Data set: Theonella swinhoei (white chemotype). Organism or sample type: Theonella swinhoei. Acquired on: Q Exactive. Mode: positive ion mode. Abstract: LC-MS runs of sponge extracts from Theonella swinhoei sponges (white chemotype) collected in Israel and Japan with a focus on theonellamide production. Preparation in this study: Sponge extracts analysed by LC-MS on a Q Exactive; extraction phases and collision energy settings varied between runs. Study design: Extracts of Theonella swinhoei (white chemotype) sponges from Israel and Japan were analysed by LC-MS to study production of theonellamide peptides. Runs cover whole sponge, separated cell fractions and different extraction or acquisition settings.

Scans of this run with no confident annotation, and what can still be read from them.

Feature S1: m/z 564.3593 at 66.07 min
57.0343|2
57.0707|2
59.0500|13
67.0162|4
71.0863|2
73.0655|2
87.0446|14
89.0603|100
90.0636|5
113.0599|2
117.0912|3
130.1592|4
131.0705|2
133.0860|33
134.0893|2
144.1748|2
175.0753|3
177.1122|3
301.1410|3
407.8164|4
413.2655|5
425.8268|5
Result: Fragments with one fitting formula: 89.0603 C4H9O2+, 87.0446 C4H7O2+, 59.0500 C3H7O+. Possible markers: 89.0603 (polyethylene glycol unit). Formula: undetermined. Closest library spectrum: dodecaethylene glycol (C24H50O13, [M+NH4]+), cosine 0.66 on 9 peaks; too weak to name it.

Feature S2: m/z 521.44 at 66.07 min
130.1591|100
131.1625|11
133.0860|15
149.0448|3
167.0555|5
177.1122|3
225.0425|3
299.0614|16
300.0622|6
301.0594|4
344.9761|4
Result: Reads as siloxane background ion. A better scan would help confirm this. Confidence 0.93.

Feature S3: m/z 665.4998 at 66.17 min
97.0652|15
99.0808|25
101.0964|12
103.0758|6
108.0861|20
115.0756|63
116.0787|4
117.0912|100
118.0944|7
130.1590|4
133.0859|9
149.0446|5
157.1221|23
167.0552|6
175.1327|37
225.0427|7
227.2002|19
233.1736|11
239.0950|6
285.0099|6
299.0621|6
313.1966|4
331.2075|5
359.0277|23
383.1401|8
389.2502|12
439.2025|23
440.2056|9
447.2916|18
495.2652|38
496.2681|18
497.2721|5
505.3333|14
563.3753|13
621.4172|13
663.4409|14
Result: Fragments with one fitting formula: 115.0756 C6H11O2+, 103.0758 C5H11O2+, 101.0964 C6H13O+, 99.0808 C6H11O+, 97.0652 C6H9O+. Formula: undetermined. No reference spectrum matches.

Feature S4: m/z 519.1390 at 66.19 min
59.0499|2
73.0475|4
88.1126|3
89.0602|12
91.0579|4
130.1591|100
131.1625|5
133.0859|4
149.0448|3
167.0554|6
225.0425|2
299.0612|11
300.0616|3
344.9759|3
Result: Reads as siloxane background ion. A better scan would help confirm this. Confidence 0.93.

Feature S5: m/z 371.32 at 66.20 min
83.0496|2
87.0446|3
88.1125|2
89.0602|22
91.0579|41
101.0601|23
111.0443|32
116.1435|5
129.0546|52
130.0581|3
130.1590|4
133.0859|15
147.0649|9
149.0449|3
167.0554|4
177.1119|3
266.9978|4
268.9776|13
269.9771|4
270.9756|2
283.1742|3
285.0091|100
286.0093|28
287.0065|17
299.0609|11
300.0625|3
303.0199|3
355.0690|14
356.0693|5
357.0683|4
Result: Reads as siloxane background ion. Confidence 0.95.

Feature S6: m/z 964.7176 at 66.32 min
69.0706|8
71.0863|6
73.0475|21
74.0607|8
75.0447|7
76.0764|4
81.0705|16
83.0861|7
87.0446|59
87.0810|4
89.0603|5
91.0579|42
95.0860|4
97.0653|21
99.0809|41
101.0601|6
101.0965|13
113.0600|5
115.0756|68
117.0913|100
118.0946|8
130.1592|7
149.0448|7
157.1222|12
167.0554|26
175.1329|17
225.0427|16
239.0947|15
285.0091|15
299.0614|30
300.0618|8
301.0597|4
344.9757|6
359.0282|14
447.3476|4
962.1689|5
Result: Fragments with one fitting formula: 130.1592 C8H20N+, 117.0913 C6H13O2+, 115.0756 C6H11O2+, 113.0600 C6H9O2+, 101.0965 C6H13O+, 101.0601 C5H9O2+, 99.0809 C6H11O+, 97.0653 C6H9O+, 89.0603 C4H9O2+, 87.0446 C4H7O2+, 83.0861 C6H11+, 81.0705 C6H9+, 75.0447 C3H7O2+, 74.0607 C3H8NO+, 71.0863 C5H11+, 69.0706 C5H9+. Formula: undetermined. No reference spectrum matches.

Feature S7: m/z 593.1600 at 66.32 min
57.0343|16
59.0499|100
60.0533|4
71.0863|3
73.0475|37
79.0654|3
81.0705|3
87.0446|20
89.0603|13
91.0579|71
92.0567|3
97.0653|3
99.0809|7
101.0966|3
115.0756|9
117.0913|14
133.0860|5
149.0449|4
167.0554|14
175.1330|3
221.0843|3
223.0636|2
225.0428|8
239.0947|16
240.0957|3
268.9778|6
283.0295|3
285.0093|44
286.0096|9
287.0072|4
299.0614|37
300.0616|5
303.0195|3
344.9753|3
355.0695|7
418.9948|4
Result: Reads as siloxane background ion. Confidence 0.95.

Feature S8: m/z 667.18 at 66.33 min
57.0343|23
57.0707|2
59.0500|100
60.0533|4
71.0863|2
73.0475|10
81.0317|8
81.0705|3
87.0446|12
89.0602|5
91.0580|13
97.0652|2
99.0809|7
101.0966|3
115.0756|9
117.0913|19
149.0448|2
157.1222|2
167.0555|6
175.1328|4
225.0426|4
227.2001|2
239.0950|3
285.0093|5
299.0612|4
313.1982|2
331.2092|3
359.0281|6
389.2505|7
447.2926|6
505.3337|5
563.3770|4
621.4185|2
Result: Reads as siloxane background ion. A better scan would help confirm this. Confidence 0.93.

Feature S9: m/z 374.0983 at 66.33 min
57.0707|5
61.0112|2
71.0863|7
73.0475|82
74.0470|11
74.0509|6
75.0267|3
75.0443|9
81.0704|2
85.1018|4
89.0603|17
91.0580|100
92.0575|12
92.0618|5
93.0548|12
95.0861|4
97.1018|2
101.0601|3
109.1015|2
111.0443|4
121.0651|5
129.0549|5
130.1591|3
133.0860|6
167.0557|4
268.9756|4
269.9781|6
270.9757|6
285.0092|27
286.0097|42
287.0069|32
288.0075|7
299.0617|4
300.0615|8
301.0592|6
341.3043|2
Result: Fragments with one fitting formula: 121.0651 C8H9O+, 93.0548 C3H9O3+, 89.0603 C4H9O2+, 75.0443 C3H7O2+, 71.0863 C5H11+, 57.0707 C4H9+. Possible markers: 89.0603 (polyethylene glycol unit). Formula: undetermined. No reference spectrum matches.

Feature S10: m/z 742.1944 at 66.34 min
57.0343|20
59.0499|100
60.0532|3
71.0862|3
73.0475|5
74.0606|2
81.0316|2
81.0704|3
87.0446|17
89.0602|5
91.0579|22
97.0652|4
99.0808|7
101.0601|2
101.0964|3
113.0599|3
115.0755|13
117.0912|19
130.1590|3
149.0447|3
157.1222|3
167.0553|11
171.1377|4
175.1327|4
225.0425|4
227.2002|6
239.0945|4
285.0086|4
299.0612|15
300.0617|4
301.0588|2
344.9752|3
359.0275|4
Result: Fragments with one fitting formula: 99.0808 C6H11O+, 87.0446 C4H7O2+, 59.0499 C3H7O+, 57.0343 C3H5O+. Formula: undetermined. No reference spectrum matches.

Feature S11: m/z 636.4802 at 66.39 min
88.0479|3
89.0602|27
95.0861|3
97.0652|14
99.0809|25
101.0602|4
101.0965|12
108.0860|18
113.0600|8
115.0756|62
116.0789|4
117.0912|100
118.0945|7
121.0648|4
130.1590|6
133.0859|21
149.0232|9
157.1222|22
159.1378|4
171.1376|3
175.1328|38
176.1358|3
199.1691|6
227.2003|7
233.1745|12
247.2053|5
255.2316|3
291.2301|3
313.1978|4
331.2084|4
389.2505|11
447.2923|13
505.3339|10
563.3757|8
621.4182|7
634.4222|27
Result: Fragments with one fitting formula: 130.1590 C8H20N+, 115.0756 C6H11O2+, 113.0600 C6H9O2+, 101.0965 C6H13O+, 99.0809 C6H11O+, 97.0652 C6H9O+, 89.0602 C4H9O2+. Possible markers: 89.0602 (polyethylene glycol unit). Formula: undetermined. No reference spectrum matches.

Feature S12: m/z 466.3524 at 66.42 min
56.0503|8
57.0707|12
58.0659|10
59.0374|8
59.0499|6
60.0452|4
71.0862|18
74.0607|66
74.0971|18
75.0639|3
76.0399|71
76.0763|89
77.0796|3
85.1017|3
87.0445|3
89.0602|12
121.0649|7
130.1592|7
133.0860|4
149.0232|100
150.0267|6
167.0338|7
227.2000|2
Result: Fragments with one fitting formula: 130.1592 C8H20N+, 89.0602 C4H9O2+, 76.0763 C3H10NO+, 76.0399 C2H6NO2+, 74.0971 C4H12N+, 74.0607 C3H8NO+, 71.0862 C5H11+, 59.0499 C3H7O+, 58.0659 C3H8N+, 57.0707 C4H9+, 56.0503 C3H6N+. Formula: undetermined. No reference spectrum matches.

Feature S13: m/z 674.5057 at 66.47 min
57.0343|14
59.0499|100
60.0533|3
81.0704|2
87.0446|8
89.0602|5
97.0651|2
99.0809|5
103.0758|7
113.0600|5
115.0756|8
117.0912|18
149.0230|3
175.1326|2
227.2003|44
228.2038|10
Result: Fragments with one fitting formula: 117.0912 C6H13O2+, 115.0756 C6H11O2+, 113.0600 C6H9O2+, 103.0758 C5H11O2+, 87.0446 C4H7O2+, 59.0499 C3H7O+, 57.0343 C3H5O+. Formula: undetermined. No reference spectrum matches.

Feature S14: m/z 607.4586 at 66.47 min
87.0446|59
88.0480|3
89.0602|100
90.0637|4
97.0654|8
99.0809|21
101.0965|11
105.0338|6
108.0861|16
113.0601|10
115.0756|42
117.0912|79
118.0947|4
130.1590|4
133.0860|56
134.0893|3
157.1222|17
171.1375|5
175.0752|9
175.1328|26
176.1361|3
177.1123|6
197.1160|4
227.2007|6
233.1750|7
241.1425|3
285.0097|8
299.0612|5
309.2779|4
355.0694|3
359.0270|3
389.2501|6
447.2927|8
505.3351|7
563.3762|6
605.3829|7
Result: Fragments with one fitting formula: 115.0756 C6H11O2+, 113.0601 C6H9O2+, 101.0965 C6H13O+, 99.0809 C6H11O+, 97.0654 C6H9O+, 89.0602 C4H9O2+, 87.0446 C4H7O2+. Possible markers: 89.0602 (polyethylene glycol unit). Formula: undetermined. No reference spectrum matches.

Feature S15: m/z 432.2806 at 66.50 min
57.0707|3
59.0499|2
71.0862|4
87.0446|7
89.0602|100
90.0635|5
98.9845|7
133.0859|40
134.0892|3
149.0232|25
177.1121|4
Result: Fragments with one fitting formula: 89.0602 C4H9O2+, 87.0446 C4H7O2+. Possible markers: 89.0602 (polyethylene glycol unit). Formula: undetermined. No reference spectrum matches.

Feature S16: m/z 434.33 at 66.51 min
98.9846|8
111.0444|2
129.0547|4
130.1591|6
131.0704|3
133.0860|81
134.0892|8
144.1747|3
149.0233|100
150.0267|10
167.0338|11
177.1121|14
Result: Fragments with one fitting formula: 130.1591 C8H20N+. Formula: undetermined. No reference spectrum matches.
